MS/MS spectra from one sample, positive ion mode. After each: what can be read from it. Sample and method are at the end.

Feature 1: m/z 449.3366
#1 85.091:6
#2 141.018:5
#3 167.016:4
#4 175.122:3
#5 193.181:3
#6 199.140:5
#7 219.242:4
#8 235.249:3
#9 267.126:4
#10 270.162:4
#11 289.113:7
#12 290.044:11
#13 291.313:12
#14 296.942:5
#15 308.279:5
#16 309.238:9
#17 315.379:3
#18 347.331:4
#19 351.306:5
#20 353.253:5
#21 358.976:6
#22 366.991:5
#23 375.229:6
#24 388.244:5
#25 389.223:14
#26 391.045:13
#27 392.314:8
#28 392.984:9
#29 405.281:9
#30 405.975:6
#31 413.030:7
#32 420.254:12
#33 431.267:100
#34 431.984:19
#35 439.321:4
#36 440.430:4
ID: Best ion formula, uncertain: C26H45N2O4+. This scan alone may not settle the call. Some main peaks are unassigned, so the spectrum may be mixed. Retention 703 s.

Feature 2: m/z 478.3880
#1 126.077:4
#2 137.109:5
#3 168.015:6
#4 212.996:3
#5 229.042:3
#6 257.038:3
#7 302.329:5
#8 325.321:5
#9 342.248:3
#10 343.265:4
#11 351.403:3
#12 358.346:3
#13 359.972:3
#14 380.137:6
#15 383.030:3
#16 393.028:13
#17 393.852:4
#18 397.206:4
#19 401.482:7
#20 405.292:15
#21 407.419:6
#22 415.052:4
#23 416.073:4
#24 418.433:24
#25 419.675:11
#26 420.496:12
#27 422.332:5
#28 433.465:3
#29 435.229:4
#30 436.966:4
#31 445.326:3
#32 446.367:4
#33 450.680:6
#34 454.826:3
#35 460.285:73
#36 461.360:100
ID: Best ion formula, uncertain: C29H52NO4+. Some main peaks are unassigned, so the spectrum may be mixed. Retention 707 s.

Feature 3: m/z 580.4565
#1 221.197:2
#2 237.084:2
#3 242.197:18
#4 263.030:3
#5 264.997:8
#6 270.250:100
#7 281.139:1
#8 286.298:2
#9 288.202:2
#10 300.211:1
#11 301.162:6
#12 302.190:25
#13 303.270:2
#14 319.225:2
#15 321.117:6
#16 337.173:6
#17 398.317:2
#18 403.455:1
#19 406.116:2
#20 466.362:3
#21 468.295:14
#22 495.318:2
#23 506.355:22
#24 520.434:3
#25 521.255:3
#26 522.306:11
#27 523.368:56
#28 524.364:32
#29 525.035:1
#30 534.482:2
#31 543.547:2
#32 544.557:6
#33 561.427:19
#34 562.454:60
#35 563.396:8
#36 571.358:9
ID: Best ion formula, uncertain: C34H62NO6+. This scan alone may not settle the call. Some main peaks are unassigned, so the spectrum may be mixed. Retention 708 s.

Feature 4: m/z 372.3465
#1 129.091:31 = C7H13O2+
#2 190.144:1
#3 270.279:25 = C17H36NO+
#4 316.321:1
#5 372.347:100 = C22H46NO3+ (precursor)
ID: Best ion formula, uncertain: C22H46NO3+. This scan alone may not settle the call. (p = 0.77). Retention 709 s.

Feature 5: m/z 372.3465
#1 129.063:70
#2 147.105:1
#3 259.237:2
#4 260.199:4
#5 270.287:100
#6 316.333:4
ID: Best ion formula, uncertain: C22H46NO3+. This scan alone may not settle the call. Some main peaks are unassigned, so the spectrum may be mixed. Retention 711 s.

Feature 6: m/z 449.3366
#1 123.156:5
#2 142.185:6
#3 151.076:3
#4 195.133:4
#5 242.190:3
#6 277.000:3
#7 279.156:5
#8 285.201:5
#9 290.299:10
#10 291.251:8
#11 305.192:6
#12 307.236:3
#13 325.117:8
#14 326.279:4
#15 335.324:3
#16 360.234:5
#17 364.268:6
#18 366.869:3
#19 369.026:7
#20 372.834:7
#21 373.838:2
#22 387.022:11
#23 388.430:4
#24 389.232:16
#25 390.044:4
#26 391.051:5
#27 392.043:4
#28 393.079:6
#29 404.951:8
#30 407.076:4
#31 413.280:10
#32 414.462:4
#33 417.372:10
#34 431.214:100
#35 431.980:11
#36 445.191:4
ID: Best ion formula, uncertain: C26H45N2O4+. This scan alone may not settle the call. Some main peaks are unassigned, so the spectrum may be mixed. Retention 717 s.

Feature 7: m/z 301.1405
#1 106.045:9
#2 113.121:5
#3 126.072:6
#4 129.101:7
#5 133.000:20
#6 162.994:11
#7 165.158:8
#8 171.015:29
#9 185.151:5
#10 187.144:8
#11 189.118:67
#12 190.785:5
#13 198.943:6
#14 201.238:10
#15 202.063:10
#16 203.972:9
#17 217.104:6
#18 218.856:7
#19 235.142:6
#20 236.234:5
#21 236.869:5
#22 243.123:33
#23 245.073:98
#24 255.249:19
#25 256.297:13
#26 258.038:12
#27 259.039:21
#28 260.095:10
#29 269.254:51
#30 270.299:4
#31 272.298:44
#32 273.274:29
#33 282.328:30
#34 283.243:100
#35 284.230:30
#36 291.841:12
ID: Ion formula C16H22NaO4+; adduct and structure open. This scan alone may not settle the call. Retention 719 s.

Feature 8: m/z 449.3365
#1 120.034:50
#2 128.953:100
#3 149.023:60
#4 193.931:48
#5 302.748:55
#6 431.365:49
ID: Best ion formula, uncertain: C26H45N2O4+. This scan alone may not settle the call. Retention 732 s.

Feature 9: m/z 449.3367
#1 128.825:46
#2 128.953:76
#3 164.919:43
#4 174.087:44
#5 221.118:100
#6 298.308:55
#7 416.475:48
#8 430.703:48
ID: Best ion formula, uncertain: C26H45N2O4+. This scan alone may not settle the call. Retention 741 s.

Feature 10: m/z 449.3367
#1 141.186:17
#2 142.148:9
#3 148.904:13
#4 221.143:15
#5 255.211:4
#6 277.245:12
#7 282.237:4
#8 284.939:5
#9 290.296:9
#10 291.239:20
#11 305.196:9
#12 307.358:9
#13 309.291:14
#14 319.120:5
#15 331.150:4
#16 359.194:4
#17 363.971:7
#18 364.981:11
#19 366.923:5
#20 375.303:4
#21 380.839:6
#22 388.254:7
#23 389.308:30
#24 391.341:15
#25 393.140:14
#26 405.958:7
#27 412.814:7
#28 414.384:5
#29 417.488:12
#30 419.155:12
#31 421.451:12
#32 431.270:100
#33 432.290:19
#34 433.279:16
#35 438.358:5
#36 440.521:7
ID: Best ion formula, uncertain: C26H45N2O4+. This scan alone may not settle the call. Some main peaks are unassigned, so the spectrum may be mixed. Retention 741 s.

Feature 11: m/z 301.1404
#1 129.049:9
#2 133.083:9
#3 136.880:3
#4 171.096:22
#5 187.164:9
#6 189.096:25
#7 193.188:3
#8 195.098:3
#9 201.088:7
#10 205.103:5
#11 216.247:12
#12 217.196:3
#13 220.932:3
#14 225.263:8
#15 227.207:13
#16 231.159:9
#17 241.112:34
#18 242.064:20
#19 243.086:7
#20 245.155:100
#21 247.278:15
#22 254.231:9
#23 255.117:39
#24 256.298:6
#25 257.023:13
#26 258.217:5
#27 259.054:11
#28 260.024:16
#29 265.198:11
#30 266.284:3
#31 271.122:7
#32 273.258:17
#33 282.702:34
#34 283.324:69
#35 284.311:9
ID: Best ion formula, uncertain: C16H22NaO4+. This scan alone may not settle the call. Retention 753 s.

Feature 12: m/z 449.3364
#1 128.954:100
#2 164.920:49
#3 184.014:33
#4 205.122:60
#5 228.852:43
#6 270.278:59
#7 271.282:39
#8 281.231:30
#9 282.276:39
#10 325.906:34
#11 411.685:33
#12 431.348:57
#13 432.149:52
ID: Best ion formula, uncertain: C26H45N2O4+. This scan alone may not settle the call. Retention 757 s.

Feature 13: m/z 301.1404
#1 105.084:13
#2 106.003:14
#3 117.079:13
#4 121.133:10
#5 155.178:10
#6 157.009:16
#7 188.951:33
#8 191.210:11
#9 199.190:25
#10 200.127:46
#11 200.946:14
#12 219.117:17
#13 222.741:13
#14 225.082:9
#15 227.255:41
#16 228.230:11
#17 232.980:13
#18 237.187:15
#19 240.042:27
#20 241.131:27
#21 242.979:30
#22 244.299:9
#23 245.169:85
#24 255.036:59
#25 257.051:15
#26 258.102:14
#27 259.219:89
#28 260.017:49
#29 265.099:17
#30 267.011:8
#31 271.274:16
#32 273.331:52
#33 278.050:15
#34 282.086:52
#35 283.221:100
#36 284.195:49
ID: Best ion formula, uncertain: C16H22NaO4+. This scan alone may not settle the call. Retention 761 s.

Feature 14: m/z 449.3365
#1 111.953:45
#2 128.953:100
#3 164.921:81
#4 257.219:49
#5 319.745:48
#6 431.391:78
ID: Best ion formula, uncertain: C26H45N2O4+. This scan alone may not settle the call. Retention 764 s.

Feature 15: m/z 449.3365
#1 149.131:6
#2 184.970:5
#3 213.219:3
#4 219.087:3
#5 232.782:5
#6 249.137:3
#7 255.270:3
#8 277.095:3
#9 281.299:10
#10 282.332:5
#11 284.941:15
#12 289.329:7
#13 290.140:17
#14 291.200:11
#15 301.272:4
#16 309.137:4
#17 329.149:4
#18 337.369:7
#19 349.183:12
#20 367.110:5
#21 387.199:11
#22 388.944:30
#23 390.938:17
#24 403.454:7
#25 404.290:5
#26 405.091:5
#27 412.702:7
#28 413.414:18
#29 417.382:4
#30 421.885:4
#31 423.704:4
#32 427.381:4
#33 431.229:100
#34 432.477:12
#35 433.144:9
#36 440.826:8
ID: Best ion formula, uncertain: C26H45N2O4+. This scan alone may not settle the call. Some main peaks are unassigned, so the spectrum may be mixed. Retention 765 s.

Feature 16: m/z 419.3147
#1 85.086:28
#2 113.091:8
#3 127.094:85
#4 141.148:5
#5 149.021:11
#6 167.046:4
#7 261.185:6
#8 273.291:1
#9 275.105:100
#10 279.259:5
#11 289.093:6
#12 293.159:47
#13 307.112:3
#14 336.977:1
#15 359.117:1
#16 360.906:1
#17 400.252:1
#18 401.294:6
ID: Best ion formula, uncertain: C26H43O4+. This scan alone may not settle the call. Some main peaks are unassigned, so the spectrum may be mixed. Retention 770 s.

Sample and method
Sample origin: Homo sapiens
This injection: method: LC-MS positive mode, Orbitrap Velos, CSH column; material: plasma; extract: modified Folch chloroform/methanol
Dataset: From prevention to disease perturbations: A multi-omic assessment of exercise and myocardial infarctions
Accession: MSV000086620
